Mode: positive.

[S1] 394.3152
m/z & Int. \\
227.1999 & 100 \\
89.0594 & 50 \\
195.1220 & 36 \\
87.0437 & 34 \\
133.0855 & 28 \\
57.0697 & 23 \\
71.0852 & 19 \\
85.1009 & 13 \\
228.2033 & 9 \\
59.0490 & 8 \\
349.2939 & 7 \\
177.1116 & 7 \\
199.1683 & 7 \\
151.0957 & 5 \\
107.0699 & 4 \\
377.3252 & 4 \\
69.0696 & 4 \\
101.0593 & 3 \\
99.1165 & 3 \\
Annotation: C20H44NO6+; most likely C20H40O6 as [M+NH4]+. No structure assigned. Retention 4.9 min.
Possible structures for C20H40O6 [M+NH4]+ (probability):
  2-[2-[2-(2-hydroxyethoxy)ethoxy]ethoxy]ethyl dodecanoate, CCCCCCCCCCCC(=O)OCCOCCOCCOCCO (0.27)
  something else (0.73)
Peak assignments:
  57.0697 = C4H9+
  59.0490 = C3H7O+
  71.0852 = C5H11+
  85.1009 = C6H13+
  87.0437 = C4H7O2+
  89.0594 = C4H9O2+
  133.0855 = C6H13O3+
  151.0957 = C6H15O4+
  177.1116 = C8H17O4+
  195.1220 = C8H19O5+
  199.1683 = C12H23O2+
  349.2939 = C19H41O5+

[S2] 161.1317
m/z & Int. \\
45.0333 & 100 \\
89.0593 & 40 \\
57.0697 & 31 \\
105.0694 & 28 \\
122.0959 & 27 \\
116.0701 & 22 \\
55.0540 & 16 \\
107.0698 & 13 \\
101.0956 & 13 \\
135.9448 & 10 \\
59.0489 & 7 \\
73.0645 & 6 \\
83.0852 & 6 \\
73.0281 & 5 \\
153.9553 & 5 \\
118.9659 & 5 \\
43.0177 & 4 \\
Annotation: The ion is C12H17+. This ion alone may not settle the call. Much of the strong signal is not assigned to this ion. Retention 5.0 min.

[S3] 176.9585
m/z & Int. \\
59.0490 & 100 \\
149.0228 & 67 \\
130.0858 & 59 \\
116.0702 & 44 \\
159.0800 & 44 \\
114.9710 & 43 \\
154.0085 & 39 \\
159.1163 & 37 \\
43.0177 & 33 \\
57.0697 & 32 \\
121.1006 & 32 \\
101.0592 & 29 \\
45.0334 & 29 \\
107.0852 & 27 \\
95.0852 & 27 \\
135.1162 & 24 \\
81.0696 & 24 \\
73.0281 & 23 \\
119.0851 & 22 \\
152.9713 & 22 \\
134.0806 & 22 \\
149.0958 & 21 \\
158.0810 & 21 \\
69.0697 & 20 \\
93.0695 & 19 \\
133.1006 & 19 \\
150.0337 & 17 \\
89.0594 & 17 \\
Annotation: No annotation. Retention 5.0 min.

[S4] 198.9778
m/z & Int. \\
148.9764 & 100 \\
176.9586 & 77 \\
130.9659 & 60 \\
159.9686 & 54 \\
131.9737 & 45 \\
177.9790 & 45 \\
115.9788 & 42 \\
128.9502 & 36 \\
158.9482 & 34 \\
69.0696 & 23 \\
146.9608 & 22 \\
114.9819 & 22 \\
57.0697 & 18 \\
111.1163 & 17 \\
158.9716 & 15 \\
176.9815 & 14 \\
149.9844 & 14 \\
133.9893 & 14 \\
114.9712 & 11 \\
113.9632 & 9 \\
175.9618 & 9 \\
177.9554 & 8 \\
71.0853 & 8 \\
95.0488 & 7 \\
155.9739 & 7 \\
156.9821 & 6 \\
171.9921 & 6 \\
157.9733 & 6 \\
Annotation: Reads as inorganic or metal-containing ion. Retention 5.0 min.

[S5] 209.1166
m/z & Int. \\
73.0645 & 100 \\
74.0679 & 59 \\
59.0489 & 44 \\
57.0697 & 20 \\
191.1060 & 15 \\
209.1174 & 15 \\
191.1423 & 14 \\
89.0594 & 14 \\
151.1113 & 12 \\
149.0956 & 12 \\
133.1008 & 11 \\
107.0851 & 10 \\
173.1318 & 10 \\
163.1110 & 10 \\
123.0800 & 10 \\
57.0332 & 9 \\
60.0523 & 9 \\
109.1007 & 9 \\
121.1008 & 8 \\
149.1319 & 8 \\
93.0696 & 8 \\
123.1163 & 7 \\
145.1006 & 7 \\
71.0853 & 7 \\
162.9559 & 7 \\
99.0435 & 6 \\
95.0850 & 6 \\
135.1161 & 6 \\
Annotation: C12H17O3+; most likely C12H16O3 as [M+H]+. No structure assigned. Retention 5.0 min.
Peak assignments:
  57.0332 = C3H5O+
  57.0697 = C4H9+
  59.0489 = C3H7O+
  71.0853 = C5H11+
  73.0645 = C4H9O+
  93.0696 = C7H9+
  95.0850 = C7H11+
  99.0435 = C5H7O2+
  107.0851 = C8H11+
  109.1007 = C8H13+
  121.1008 = C9H13+
  123.0800 = C8H11O+
  123.1163 = C9H15+
  133.1008 = C10H13+
  135.1161 = C10H15+
  145.1006 = C11H13+
  149.0956 = C10H13O+
  151.1113 = C10H15O+
  163.1110 = C11H15O+
  191.1060 = C12H15O2+
  209.1174 = precursor

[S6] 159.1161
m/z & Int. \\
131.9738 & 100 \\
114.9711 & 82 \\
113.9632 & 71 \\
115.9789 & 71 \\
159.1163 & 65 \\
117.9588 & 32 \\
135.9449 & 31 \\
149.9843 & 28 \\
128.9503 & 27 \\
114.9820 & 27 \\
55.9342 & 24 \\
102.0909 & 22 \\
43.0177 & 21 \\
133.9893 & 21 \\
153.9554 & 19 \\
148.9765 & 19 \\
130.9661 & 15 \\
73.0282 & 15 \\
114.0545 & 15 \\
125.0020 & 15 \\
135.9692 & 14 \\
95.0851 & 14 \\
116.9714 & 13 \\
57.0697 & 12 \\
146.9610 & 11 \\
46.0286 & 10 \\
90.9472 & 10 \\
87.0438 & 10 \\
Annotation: Ion formula probably C12H15+. The call may need more than this one scan. Much of the strong signal is not assigned to this ion. Retention 5.0 min.

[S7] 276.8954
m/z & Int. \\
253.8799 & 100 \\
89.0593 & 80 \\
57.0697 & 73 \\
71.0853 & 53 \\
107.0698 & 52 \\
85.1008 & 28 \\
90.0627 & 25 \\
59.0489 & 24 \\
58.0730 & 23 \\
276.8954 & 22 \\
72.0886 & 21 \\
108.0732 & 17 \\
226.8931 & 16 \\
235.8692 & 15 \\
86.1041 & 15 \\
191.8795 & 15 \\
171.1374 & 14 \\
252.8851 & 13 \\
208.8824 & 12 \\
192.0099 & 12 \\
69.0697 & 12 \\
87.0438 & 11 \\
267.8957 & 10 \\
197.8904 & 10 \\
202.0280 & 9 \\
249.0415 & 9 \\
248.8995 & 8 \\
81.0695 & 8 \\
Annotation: Fragments with one fitting formula: 71.0853 C5H11+, 69.0697 C5H9+, 59.0489 C3H7O+, 57.0697 C4H9+. Retention 5.0 min.

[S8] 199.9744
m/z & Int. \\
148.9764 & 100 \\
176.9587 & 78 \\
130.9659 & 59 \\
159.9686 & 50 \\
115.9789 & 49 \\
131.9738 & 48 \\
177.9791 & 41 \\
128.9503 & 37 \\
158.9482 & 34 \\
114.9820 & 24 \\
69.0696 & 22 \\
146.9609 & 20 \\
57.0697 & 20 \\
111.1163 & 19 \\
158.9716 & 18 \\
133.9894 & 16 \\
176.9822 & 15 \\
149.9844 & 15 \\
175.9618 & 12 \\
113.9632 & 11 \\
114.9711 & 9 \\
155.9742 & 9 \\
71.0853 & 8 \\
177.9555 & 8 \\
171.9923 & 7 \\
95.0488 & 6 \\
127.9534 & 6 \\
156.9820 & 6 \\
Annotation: Reads as inorganic or metal-containing ion. Retention 5.0 min.

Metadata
Sample origin: Archangium primigenium
MS platform: Orbitrap Fusion
Method: Orbitrap Fusion
Project: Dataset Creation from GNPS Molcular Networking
Tags: Archangium
